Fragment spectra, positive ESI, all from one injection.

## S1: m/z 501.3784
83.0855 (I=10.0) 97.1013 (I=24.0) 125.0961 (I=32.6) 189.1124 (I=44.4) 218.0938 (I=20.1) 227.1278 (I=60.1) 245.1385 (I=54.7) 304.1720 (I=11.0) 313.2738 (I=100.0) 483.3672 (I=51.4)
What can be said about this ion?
Tentative composition C28H53O7+. Eluted at 1418 s.
Fragment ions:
83.0855 C6H11+
97.1013 C7H13+
125.0961 C8H13O+
189.1124 C9H17O4+
218.0938 C13H14O3+•
227.1278 C12H19O4+
245.1385 C12H21O5+
313.2738 C19H37O3+
483.3672 C28H51O6+ (loss of H2O)

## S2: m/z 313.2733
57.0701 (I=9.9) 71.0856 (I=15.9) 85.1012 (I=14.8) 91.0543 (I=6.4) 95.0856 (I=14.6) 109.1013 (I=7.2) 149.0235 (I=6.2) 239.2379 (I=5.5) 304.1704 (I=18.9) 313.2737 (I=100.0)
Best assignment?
Composition C19H37O3+; not identified further. Likely class: Glycerolipids. (p = 0.97). Eluted at 1417 s.
Fragment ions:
57.0701 C4H9+
71.0856 C5H11+
85.1012 C6H13+
91.0543 C7H7+
95.0856 C7H11+
109.1013 C8H13+
239.2379 C16H31O+ (loss of C3H6O2)
313.2737 C19H37O3+ precursor

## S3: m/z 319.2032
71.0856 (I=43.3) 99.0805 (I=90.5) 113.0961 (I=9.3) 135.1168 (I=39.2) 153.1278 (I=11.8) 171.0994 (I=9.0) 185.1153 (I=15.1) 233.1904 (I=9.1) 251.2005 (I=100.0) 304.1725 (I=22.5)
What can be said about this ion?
Low-mass fragments fit 153.1278 C10H17O+, 135.1168 C10H15+, 113.0961 C7H13O+, 99.0805 C6H11O+, 71.0856 C5H11+. Candidate ion formulas, none certain: C16H32O4P+ (score 0.40, explains 71%). Eluted at 1420 s.

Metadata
Listed for the study as a whole: Synechococcus, environmental samples
Instrument: Q Exactive HF
Preparation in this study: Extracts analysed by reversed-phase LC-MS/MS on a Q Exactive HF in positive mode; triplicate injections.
Run details: material: algae extract; method: positive mode LC-MS/MS, Q Exactive HF
Dataset: DOM Interlab-LCMS 2021 - Lab24
